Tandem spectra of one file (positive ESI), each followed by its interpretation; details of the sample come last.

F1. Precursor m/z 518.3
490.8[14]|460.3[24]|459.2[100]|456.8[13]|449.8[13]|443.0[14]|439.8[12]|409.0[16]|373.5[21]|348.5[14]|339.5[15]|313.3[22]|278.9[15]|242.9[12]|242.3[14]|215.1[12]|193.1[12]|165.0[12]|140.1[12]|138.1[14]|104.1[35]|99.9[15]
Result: Ion formula probably C26H49NO7P+. A better scan would help confirm this. Elutes at 377 s.

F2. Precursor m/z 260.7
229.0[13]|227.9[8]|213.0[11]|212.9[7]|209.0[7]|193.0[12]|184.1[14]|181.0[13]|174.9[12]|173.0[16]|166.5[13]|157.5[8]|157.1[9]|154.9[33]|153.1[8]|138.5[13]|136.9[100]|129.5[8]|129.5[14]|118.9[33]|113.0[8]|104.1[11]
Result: Likely inorganic or metal-containing ion. A better scan would help confirm this. Estimated probability 0.71. Elutes at 383 s.

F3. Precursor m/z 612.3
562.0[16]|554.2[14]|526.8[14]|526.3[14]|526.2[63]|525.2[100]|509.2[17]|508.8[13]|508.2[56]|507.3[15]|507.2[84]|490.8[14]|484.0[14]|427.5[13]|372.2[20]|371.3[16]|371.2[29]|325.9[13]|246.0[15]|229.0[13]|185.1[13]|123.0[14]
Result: Ion formula probably C28H48KNO9P+. Another ion of the same compound would help confirm this. Estimated probability 0.54. Elutes at 385 s.

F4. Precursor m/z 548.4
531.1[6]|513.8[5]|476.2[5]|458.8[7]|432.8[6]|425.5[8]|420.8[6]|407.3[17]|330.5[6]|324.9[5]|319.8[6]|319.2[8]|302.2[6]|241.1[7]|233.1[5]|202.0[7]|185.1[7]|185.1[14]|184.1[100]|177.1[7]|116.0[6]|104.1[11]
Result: A weak lead: LPC 20:2, C28H54NO7P, [M+H]+. A better scan would help confirm this. Estimated probability 0.52. Elutes at 389 s.

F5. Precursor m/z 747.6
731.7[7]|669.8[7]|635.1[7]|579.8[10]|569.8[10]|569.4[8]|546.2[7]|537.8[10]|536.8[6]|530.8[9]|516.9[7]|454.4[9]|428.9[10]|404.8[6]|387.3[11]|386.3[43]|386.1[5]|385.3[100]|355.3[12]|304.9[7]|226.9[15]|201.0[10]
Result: C46H76NaO6+; most likely C23H38O3 as [2M+Na]+. No structure assigned. Another ion of the same compound would help confirm this. Estimated probability 0.71. Elutes at 479 s.

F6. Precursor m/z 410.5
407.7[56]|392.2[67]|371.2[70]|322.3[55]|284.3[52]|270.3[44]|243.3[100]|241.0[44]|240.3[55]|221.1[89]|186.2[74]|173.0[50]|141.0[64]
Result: Ion formula probably C28H60N+. A better scan would help confirm this. Elutes at 523 s.

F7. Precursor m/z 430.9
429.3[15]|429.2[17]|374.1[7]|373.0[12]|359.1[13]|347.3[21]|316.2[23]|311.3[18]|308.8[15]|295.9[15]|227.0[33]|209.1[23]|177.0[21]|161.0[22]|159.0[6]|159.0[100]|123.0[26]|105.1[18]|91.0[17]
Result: Likely inorganic or metal-containing ion. A better scan would help confirm this. Estimated probability 0.70. Elutes at 568 s.

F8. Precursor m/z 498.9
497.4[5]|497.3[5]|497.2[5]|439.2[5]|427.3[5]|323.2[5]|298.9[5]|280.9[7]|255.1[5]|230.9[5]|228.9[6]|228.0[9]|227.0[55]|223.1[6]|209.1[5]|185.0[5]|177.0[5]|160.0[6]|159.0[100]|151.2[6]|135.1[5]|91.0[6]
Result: Likely inorganic or metal-containing ion. A better scan would help confirm this. Estimated probability 0.59. Elutes at 599 s.

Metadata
Source: Acropora yongei
Acquired on: maXis
Preparation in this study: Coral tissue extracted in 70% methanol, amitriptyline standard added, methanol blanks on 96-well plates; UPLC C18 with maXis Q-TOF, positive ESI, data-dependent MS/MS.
This injection: extract: 70% methanol; method: C18 UPLC, positive ESI, maXis Q-TOF; material: coral tissue extract
Dataset: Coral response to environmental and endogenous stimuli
